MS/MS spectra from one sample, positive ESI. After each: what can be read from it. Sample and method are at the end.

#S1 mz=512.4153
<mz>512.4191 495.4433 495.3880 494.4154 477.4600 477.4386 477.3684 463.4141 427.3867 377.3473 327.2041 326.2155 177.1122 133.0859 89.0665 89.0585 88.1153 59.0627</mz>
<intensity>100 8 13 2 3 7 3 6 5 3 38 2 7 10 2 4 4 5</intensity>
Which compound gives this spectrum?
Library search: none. Formula: undetermined. Neutral losses: NH3 to 495.3880. Low-mass fragments fit 133.0859 C6H13O3+, 89.0585 C4H9O2+. Commonly read as 133.0859 (polyethylene glycol unit), though other structures fit. tR 283 s.

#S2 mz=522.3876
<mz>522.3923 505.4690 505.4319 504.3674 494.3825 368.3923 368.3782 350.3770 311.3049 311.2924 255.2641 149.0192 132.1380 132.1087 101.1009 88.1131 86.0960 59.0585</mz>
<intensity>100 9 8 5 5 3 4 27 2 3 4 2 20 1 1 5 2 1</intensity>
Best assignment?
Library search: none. Formula: undetermined. Low-mass fragments fit 132.1380 C7H18NO+, 86.0960 C5H12N+. tR 283 s.

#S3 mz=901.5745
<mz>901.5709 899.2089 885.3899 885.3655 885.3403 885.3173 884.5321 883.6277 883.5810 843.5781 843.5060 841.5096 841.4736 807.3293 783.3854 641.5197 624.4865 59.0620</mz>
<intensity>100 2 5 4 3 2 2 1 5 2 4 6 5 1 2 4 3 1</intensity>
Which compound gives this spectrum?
Ion formula probably C50H82N2O10P+. Another ion of the same compound would help confirm this. tR 284 s.

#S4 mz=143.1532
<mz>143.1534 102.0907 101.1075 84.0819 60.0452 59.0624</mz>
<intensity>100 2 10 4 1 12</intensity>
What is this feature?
Ion C8H19N2+, likely [M+H]+ of C8H18N2; structure open. tR 285 s.

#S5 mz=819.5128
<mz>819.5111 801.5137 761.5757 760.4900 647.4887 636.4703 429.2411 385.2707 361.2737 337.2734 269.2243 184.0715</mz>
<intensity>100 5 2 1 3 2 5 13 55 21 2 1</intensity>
<ann>"C46H76O10P+ precursor" "" "" "" "C39H67O7+ (loss of C7H9O3P)" "" "" "" "C23H37O3+" "C21H37O3+" "" ""</ann>
Best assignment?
Ion C46H76O10P+, likely [M+H]+ of C46H75O10P; structure open. tR 286 s.

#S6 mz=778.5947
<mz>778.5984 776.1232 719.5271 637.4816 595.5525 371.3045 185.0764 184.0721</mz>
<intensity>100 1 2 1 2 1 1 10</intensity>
<ann>"C42H85NO9P+ precursor" "" "" "C34H70O8P+ (loss of C8H15NO)" "" "" "" "C5H15NO4P+"</ann>
What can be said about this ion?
Tentatively the lipid PS O-36:0 (C42H84NO9P, [M+H]+). tR 294 s.

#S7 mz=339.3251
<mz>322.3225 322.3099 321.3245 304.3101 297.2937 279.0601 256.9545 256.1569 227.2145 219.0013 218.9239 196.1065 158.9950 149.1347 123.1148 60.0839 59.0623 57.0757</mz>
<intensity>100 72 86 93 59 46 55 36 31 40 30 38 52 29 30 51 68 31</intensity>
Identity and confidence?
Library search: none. Formula: undetermined. tR 295 s.

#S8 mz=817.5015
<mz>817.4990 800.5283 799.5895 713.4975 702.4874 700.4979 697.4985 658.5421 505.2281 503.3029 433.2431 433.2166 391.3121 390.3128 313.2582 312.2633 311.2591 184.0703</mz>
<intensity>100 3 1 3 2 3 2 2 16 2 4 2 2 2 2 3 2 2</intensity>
<ann>"C44H75NaO10P+ precursor" "" "" "" "" "C39H73O8P+•" "" "" "C25H39NaO7P+" "" "" "" "" "C25H42O3+•" "" "" "" ""</ann>
Best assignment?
Ion formula probably C44H75NaO10P+. This scan alone may not settle the call. tR 304 s.

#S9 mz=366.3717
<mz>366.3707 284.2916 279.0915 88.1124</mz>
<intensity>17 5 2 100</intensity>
<ann>"C24H48NO+ precursor" "" "" "C5H14N+"</ann>
What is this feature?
Ion C24H48NO+, likely [M+H]+ of C24H47NO; structure open. This scan alone may not settle the call. tR 308 s.
Candidates for C24H47NO [M+H]+, with the chance of each: N-pentylnonadec-9-enamide, CCCCCCCCCC=CCCCCCCCC(=O)NCCCCC, p=0.13 | other, p=0.87

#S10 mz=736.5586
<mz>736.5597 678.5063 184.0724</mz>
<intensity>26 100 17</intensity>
<ann>"C44H71N7NaO+ precursor" "C42H65N5NaO+ (loss of C2H6N2)" "C10H11NNaO+"</ann>
Annotation?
Ion formula probably C44H71N7NaO+. This scan alone may not settle the call. tR 309 s.

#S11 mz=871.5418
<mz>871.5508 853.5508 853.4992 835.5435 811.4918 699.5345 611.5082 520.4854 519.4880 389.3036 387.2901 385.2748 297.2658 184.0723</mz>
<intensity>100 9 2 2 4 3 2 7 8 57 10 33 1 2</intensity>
<ann>"C50H80O10P+ precursor" "" "" "" "C47H72O9P+ (loss of C3H8O)" "" "" "" "" "C25H41O3+" "C25H39O3+" "C25H37O3+" "" ""</ann>
Annotation?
Ion formula probably C50H80O10P+. tR 312 s.

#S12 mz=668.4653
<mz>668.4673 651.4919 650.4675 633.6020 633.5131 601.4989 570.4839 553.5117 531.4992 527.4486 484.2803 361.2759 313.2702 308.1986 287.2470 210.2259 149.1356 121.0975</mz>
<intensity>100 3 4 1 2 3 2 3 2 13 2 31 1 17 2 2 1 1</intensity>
<ann>"C37H67NO7P+ precursor" "" "" "" "" "" "C37H64NO3+ (loss of H3PO4)" "" "" "" "C25H43NO6P+ (loss of C12H24O)" "C26H35N+•" "" "" "" "" "" ""</ann>
What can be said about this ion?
Likely the lipid PE O-32:5 (C37H66NO7P, [M+H]+). tR 318 s.

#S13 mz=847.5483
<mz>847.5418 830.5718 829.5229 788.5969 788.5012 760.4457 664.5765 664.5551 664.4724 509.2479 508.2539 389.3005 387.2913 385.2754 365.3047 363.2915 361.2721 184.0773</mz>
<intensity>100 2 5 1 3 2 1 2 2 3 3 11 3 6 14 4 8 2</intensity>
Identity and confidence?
Ion formula probably C48H80O10P+. Another ion of the same compound would help confirm this. tR 320 s.

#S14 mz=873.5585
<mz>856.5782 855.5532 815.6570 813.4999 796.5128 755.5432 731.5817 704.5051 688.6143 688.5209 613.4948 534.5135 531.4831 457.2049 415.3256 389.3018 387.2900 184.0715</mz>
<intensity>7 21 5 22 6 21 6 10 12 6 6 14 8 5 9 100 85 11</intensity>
<ann>"" "C50H80O9P+ (loss of H2O)" "" "C47H74O9P+ (loss of C3H8O)" "" "" "C45H79O7+ (loss of C5H3O3P)" "" "C48H80O2+•" "" "" "C39H66+•" "" "" "" "C25H41O3+" "C25H39O3+" "C9H12O4+•"</ann>
Best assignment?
Ion formula probably C50H82O10P+. Another ion of the same compound would help confirm this. tR 322 s.

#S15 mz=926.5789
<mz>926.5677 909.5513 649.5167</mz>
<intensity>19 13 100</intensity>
<ann>"C49H85NO13P+ precursor" "C49H82O13P+ (loss of NH3)" ""</ann>
Best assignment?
Ion C49H85NO13P+, likely [M+NH4]+ of C49H81O13P; structure open. Class: Glycerophospholipids. tR 322 s.

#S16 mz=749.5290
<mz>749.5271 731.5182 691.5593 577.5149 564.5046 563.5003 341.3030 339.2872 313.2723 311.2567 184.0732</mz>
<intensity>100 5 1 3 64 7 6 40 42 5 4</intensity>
<ann>"C40H78O10P+ precursor" "C40H76O9P+ (loss of H2O)" "" "C37H69O4+ (loss of C3H9O6P)" "" "C36H67O4+ (loss of C4H11O6P)" "C21H41O3+" "C21H39O3+" "C19H37O3+" "C19H35O3+" ""</ann>
What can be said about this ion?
Ion formula C40H78O10P+; adduct and structure open. Class: Glycerophospholipids. tR 336 s.

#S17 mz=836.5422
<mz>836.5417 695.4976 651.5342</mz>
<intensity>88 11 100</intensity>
<ann>"C46H79NO10P+ precursor" "C40H72O7P+ (loss of C6H7NO3)" ""</ann>
Identity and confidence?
Ion formula probably C46H79NO10P+. Class: Glycerophospholipids. tR 337 s.

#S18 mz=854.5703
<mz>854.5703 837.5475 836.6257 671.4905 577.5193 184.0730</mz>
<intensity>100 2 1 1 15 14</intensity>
<ann>"C43H85NO13P+ precursor" "C43H82O13P+ (loss of NH3)" "" "" "" "C5H15NO4P+"</ann>
What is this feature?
Ion formula probably C43H85NO13P+. tR 340 s.

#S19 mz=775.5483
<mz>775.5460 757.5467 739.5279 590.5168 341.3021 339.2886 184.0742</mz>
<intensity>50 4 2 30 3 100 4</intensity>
<ann>"C42H80O10P+ precursor" "" "" "" "" "C21H39O3+" ""</ann>
Which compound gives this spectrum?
Ion formula probably C42H80O10P+. tR 343 s.

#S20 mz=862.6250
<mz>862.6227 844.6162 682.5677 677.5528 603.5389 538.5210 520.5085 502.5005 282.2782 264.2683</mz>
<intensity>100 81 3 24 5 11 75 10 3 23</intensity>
<ann>"C46H88NO13+ precursor" "C46H86NO12+ (loss of H2O)" "" "C38H77O9+ (loss of C8H11NO4)" "" "" "C34H66NO2+" "" "C18H36NO+" "C18H34N+"</ann>
What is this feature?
Tentatively the lipid Hex2Cer 34:1;O2 (C46H87NO13, [M+H]+). tR 352 s.

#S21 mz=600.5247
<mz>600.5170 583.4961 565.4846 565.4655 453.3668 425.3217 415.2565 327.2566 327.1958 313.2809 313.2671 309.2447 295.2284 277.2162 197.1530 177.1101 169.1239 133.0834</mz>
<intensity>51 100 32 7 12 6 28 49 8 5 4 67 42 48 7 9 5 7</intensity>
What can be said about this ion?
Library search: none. Formula: undetermined. Neutral losses: NH3 to 583.4961, H2O + NH3 to 565.4846. tR 361 s.

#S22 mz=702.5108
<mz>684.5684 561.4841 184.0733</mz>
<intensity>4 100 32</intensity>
<ann>"" "C36H65O4+ (loss of C2H8NO4P)" "C5H15NO4P+"</ann>
Best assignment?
Ion formula probably C38H73NO8P+. Class: Glycerophospholipids. tR 362 s.

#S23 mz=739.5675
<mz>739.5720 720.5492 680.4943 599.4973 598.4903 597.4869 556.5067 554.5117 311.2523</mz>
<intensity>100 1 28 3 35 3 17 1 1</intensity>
<ann>"C40H81N2NaO6P+ precursor" "" "C37H72NNaO6P+ (loss of C3H9N)" "" "" "" "" "" ""</ann>
Best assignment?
Ion C40H81N2NaO6P+, likely [M+Na]+ of C40H81N2O6P; structure open. tR 366 s.

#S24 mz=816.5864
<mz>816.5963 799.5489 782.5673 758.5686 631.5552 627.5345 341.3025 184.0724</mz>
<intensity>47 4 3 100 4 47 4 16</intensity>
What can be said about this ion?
Ion formula probably C48H83NO7P+. This scan alone may not settle the call. tR 367 s.

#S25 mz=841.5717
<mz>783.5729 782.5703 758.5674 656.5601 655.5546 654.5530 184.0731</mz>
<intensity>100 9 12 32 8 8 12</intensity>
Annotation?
Ion formula probably C45H82N2O10P+. Another ion of the same compound would help confirm this. tR 367 s.

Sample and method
Organism or sample type: Mus musculus
This injection: treatment: BSA (control); material: macrophages; genotype: RAGE knockout; method: QTOF positive mode
Data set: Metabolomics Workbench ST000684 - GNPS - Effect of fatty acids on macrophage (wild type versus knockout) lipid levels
